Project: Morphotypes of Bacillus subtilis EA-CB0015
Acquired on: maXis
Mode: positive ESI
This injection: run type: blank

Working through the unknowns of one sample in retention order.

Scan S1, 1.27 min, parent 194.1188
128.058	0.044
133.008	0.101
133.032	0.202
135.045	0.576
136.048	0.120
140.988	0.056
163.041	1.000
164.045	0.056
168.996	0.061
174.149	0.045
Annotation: Best ion formula, uncertain: C11H16NO2+. The call may need more than this one scan. Some main peaks are unassigned, so the spectrum may be mixed.

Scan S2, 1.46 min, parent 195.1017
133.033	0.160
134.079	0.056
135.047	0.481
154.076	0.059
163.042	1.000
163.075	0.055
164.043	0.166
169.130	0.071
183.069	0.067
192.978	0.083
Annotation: Best ion formula, uncertain: C11H15O3+. The call may need more than this one scan. Some main peaks are unassigned, so the spectrum may be mixed.

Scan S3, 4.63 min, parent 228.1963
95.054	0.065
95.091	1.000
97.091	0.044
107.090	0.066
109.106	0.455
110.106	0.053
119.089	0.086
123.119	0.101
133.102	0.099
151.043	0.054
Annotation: Best ion formula, uncertain: C13H26NO2+. Some main peaks are unassigned, so the spectrum may be mixed.

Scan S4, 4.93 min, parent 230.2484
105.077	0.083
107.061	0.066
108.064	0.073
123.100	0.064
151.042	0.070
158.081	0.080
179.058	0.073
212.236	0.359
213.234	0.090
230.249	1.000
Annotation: Composition C14H32NO+; not identified further. A better scan would help confirm this.

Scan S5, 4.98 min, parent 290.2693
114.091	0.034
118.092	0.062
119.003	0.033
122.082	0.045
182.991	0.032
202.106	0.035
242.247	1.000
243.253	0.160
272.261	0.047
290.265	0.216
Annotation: Best ion formula, uncertain: C16H36NO3+. A better scan would help confirm this. Confidence 0.69.
Annotated peaks: m/z 272.261 C16H34NO2+; m/z 242.247 C15H32NO+; m/z 122.082 C4H12NO3+

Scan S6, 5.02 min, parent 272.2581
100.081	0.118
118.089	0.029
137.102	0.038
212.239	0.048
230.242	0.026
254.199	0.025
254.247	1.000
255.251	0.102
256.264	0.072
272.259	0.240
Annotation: Best ion formula, uncertain: C16H34NO2+. A better scan would help confirm this. Confidence 0.90.
Annotated peaks: m/z 272.259 C16H34NO2+ (precursor); m/z 254.247 C16H32NO+; m/z 212.239 C14H30N+
Structure candidates for C16H33NO2 [M+H]+, most likely first: 3-dehydrohexadecasphinganine, CCCCCCCCCCCCCC(=O)C(N)CO: 11%; not listed: 89%

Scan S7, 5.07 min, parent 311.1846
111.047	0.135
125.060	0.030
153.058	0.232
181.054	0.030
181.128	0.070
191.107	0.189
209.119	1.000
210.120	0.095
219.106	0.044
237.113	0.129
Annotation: C17H27O5+; most likely C17H26O5 as [M+H]+. No structure assigned. Confidence 0.88.
Annotated peaks: m/z 237.113 C13H17O4+; m/z 209.119 C12H17O3+; m/z 191.107 C12H15O2+

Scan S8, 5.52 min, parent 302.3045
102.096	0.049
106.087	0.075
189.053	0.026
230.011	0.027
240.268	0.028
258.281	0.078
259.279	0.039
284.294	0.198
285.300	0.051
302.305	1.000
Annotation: C18H40NO2+; most likely C18H39NO2 as [M+H]+. No structure assigned.

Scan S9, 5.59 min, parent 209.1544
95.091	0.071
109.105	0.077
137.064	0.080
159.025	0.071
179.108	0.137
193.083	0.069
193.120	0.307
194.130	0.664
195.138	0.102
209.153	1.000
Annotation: C13H21O2+; most likely C13H20O2 as [M+H]+. No structure assigned. A better scan would help confirm this. Confidence 0.89.
Annotated peaks: m/z 209.153 C13H21O2+ (precursor); m/z 195.138 C12H19O2+; m/z 179.108 C11H15O2+

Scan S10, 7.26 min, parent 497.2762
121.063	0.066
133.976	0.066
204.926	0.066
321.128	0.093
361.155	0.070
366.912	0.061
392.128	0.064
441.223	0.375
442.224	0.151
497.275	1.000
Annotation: Composition C28H43NaO4P+; not identified further. Another ion of the same compound would help confirm this.

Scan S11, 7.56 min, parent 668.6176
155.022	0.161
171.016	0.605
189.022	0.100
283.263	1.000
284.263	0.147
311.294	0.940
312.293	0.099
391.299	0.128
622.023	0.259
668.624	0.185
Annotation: Best ion formula, uncertain: C41H82NO5+. Confidence 0.58.
Annotated peaks: m/z 668.624 C41H82NO5+ (precursor); m/z 312.293 C19H38NO2+; m/z 311.294 C20H39O2+; m/z 283.263 C18H35O2+

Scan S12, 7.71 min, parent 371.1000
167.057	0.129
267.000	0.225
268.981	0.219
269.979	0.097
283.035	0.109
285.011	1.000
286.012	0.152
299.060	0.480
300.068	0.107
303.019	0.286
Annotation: Reads as siloxane background ion. Confidence 0.95.

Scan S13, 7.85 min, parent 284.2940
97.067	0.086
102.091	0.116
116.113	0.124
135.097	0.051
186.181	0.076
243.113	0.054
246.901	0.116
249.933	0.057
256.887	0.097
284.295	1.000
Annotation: Best ion formula, uncertain: C18H38NO+.

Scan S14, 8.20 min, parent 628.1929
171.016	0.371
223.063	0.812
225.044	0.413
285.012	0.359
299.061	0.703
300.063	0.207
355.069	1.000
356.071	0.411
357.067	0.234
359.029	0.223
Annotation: Reads as siloxane background ion. Confidence 0.95.

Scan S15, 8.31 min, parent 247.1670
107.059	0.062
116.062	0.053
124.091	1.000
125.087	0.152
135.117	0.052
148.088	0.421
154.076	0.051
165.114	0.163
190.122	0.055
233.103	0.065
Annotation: Best ion formula, uncertain: C12H19N6+. The call may need more than this one scan. Some main peaks are unassigned, so the spectrum may be mixed.

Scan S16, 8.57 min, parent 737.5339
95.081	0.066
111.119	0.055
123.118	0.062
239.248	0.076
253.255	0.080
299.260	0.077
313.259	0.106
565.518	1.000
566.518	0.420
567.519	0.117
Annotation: C39H78O10P+; most likely C39H77O10P as [M+H]+. No structure assigned. Confidence 0.75.
Annotated peaks: m/z 299.260 C18H35O3+; m/z 253.255 C17H33O+; m/z 123.118 C9H15+

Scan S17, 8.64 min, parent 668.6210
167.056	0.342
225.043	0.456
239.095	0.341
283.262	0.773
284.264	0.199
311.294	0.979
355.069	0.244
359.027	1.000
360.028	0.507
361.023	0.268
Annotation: Best ion formula, uncertain: C41H82NO5+. A better scan would help confirm this.

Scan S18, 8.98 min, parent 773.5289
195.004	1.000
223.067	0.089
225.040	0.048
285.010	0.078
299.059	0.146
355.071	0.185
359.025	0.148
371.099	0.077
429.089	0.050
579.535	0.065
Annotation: Best ion formula, uncertain: C40H79NaO10P+. Confidence 0.58.
Annotated peaks: m/z 225.040 C10H9O6+; m/z 195.004 C3H9NaO6P+

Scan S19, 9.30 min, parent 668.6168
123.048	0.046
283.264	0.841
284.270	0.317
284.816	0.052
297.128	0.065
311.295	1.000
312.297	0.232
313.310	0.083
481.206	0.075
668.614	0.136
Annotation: Best ion formula, uncertain: C41H82NO5+. A better scan would help confirm this. Confidence 0.79.
Annotated peaks: m/z 668.614 C41H82NO5+ (precursor); m/z 313.310 C20H41O2+; m/z 311.295 C20H39O2+; m/z 283.264 C18H35O2+

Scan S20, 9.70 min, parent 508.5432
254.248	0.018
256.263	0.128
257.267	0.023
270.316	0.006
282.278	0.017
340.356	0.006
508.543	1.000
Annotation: [M+H]+ of C34H69NO; probably N-octadecylhexadecanamide, CCCCCCCCCCCCCCCCCCNC(=O)CCCCCCCCCCCCCCC or a near isomer. Confidence 0.70.
Annotated peaks: m/z 508.543 C34H70NO+ (precursor); m/z 340.356 C22H46NO+; m/z 282.278 C18H36NO+; m/z 270.316 C18H40N+; m/z 256.263 C16H34NO+; m/z 254.248 C16H32NO+
Structure candidates for C34H69NO [M+H]+, most likely first: N-octadecylhexadecanamide, CCCCCCCCCCCCCCCCCCNC(=O)CCCCCCCCCCCCCCC: 70%; not listed: 30%

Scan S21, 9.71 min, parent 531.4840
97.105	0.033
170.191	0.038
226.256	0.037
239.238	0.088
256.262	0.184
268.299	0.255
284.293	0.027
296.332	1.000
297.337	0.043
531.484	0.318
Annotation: Tentatively N-[2-(tetradecanoylamino)ethyl]hexadecanamide, CCCCCCCCCCCCCCCC(=O)NCCNC(=O)CCCCCCCCCCCCC or a related isomer (C32H64N2O2, [M+Na]+). Another ion of the same compound would help confirm this. Confidence 0.59.
Annotated peaks: m/z 531.484 C32H64N2NaO2+ (precursor); m/z 296.332 C20H42N+; m/z 268.299 C18H38N+; m/z 239.238 C16H31O+

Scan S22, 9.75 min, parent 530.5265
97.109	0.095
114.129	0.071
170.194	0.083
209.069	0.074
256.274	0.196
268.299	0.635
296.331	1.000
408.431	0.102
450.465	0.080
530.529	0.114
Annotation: Tentatively N-octadecylhexadecanamide, CCCCCCCCCCCCCCCCCCNC(=O)CCCCCCCCCCCCCCC or a related isomer (C34H69NO, [M+Na]+). Another ion of the same compound would help confirm this. Confidence 0.61.
Annotated peaks: m/z 530.529 C34H69NNaO+ (precursor); m/z 450.465 C30H60NO+; m/z 296.331 C20H42N+; m/z 268.299 C18H38N+; m/z 114.129 C7H16N+

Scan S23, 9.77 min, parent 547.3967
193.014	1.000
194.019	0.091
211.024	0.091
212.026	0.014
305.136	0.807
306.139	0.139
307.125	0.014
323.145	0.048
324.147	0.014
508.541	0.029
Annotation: C33H55O6+; most likely C33H54O6 as [M+H]+. No structure assigned. A better scan would help confirm this. Confidence 0.75.
Annotated peaks: m/z 211.024 C9H7O6+; m/z 193.014 C9H5O5+
Structure candidates for C33H54O6 [M+H]+, most likely first: trioctyl benzene-1,2,4-tricarboxylate, CCCCCCCCOC(=O)c1ccc(C(=O)OCCCCCCCC)c(C(=O)OCCCCCCCC)c1: 30%; Tris(2-ethylhexyl)trimellitate, CCCCC(CC)COC(=O)c1ccc(C(=O)OCC(CC)CCCC)c(C(=O)OCC(CC)CCCC)c1: 20%; not listed: 50%

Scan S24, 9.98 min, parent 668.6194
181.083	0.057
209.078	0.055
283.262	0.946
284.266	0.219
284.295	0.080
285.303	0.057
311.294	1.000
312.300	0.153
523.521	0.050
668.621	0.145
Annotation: Best ion formula, uncertain: C41H82NO5+.
Annotated peaks: m/z 668.621 C41H82NO5+ (precursor); m/z 523.521 C38H67+; m/z 311.294 C20H39O2+; m/z 284.295 C18H38NO+; m/z 283.262 C18H35O2+

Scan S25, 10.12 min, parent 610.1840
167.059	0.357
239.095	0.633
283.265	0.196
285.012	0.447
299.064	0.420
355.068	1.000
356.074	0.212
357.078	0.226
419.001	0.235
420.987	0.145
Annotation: Reads as siloxane background ion. A better scan would help confirm this. Confidence 0.93.

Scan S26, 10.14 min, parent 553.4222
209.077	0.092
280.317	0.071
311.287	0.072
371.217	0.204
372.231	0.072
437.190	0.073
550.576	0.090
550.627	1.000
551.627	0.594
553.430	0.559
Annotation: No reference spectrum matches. No formula scored well.

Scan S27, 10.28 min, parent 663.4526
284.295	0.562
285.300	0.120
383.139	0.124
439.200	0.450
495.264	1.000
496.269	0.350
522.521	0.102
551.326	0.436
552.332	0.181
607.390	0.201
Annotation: Composition C42H64O4P+; not identified further. A better scan would help confirm this.

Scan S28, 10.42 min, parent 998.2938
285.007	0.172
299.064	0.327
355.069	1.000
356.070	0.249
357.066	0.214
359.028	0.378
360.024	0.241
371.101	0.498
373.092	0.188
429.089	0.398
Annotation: Reads as siloxane background ion. Confidence 0.95.

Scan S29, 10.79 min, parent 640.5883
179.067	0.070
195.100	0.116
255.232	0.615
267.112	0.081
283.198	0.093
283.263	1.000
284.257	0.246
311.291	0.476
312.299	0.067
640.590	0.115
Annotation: Best ion formula, uncertain: C39H78NO5+. Confidence 0.60.
Annotated peaks: m/z 640.590 C39H78NO5+ (precursor); m/z 284.257 C17H34NO2+; m/z 283.263 C18H35O2+; m/z 255.232 C16H31O2+; m/z 195.100 C11H15O3+

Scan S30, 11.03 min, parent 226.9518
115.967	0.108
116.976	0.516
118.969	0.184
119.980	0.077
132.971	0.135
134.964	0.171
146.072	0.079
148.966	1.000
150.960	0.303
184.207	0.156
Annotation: Reads as inorganic or metal-containing ion. Confidence 0.80.

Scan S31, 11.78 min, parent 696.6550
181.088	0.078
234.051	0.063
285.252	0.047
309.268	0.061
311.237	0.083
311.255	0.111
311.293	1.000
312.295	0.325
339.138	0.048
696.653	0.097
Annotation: Best ion formula, uncertain: C43H86NO5+. A better scan would help confirm this. Confidence 0.78.
Annotated peaks: m/z 696.653 C43H86NO5+ (precursor); m/z 311.293 C20H39O2+; m/z 311.237 C22H31O+
Structure candidates for C43H86NO5 [M]+, most likely first: 2-hydroxyethyl-methyl-bis(2-octadecanoyloxyethyl)azanium, CCCCCCCCCCCCCCCCCC(=O)OCC[N+](C)(CCO)CCOC(=O)CCCCCCCCCCCCCCCCC: 13%; not listed: 87%
